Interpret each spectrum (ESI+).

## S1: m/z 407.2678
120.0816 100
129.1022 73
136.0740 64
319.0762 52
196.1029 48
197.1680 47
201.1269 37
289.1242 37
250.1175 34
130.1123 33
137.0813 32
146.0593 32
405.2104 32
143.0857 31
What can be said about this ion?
By mass alone: 143.0857 C11H11+, 129.1022 C6H13N2O+. RT = 3.1 min

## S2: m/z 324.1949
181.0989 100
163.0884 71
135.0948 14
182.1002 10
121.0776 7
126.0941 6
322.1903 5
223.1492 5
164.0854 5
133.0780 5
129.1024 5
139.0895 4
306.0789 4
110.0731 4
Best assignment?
Ion formula probably C21H26NO2+. This scan alone may not settle the call. Confidence 0.67. RT = 3.5 min.
Annotated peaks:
181.0989 = C14H13+

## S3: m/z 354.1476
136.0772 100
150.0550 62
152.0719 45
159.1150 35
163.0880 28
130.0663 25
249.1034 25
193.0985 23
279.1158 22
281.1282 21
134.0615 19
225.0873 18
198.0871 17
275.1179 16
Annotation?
Losses from the precursor: C2H5NO2 to 279.1158. RT = 3.1 min

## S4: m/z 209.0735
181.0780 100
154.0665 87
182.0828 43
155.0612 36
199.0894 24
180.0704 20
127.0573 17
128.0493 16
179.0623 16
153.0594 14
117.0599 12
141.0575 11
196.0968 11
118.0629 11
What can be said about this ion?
Losses from the precursor: CO to 181.0780, CH2O to 179.0623. RT = 3.2 min

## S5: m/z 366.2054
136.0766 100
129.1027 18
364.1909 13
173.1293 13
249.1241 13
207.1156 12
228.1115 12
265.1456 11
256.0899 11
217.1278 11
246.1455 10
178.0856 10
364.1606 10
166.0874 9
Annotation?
Unassigned. RT = 3.1 min

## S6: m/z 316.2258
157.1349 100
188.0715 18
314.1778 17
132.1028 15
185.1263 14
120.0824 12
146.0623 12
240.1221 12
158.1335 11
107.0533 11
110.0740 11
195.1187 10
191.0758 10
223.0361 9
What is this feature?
Ion formula probably C20H30NO2+. Some main peaks are unassigned, so the spectrum may be mixed. RT = 3.5 min

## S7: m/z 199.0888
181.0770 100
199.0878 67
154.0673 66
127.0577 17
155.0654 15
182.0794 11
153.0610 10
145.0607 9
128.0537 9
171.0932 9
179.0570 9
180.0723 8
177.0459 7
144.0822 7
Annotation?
Losses from the precursor: CH3NO to 154.0673. Candidate ion formulas, none certain: C9H15N2OS+ 0.74. If right, neutral C9H14N2OS, [M+H]+. If C9H15N2OS+: assigned ions: 181.0770 C9H13N2S+, 171.0932 C8H15N2S+, 154.0673 C8H12NS+, 144.0822 C7H14NS+, 127.0577 C7H11S+. RT = 3.3 min

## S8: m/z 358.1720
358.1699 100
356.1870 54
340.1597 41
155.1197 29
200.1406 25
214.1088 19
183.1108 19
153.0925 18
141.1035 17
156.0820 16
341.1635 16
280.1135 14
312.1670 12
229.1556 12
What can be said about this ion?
Losses from the precursor: H2O to 340.1597, CH2O2 to 312.1670. RT = 3.3 min

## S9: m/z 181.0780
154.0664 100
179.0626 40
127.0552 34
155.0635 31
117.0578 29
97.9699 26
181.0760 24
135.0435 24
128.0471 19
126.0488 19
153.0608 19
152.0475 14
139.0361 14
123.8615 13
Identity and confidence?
Ion formula probably C9H13N2S+. RT = 3.3 min

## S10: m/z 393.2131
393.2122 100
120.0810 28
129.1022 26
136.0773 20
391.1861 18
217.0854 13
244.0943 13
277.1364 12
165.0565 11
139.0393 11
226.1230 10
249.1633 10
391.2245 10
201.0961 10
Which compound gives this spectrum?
By mass alone: 129.1022 C6H13N2O+, 120.0810 C8H10N+. Possible markers: 120.0810 (phenylalanine immonium). RT = 3.2 min

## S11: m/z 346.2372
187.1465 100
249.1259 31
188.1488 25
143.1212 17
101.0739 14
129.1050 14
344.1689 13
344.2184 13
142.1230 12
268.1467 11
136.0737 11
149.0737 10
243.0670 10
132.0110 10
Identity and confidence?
Ion formula probably C21H32NO3+. This scan alone may not settle the call. RT = 3.5 min

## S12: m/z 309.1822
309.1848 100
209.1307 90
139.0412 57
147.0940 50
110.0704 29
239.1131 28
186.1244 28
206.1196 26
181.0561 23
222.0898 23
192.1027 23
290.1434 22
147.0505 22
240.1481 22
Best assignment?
Candidate ion formulas, none certain: C13H29N2O4S+ 0.18. RT = 3.2 min

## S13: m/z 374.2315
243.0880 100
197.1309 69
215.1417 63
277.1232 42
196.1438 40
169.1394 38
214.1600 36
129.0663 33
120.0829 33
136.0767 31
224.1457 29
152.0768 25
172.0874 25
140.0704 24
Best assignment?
By mass alone: 140.0704 C7H10NO2+. RT = 3.3 min

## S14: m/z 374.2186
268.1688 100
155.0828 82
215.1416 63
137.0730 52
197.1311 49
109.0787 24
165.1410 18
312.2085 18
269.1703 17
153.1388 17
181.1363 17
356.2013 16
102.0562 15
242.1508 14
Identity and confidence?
Unknown. RT = 3.5 min

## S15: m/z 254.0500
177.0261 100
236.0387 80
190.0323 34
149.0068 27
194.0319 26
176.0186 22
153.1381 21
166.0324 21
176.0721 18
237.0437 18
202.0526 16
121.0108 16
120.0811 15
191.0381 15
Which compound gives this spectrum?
Losses from the precursor: H2O to 236.0387. By mass alone: 120.0811 C8H10N+. Possible markers: 120.0811 (phenylalanine immonium). RT = 3.5 min

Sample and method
Sample origin: Homo sapiens
Instrument: maXis
Study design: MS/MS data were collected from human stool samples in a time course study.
Method: maXis instrument, MS/MS
Material: stool
Project: Human Stool Study from Human Stool
Tags: Human, Time Course, Stool
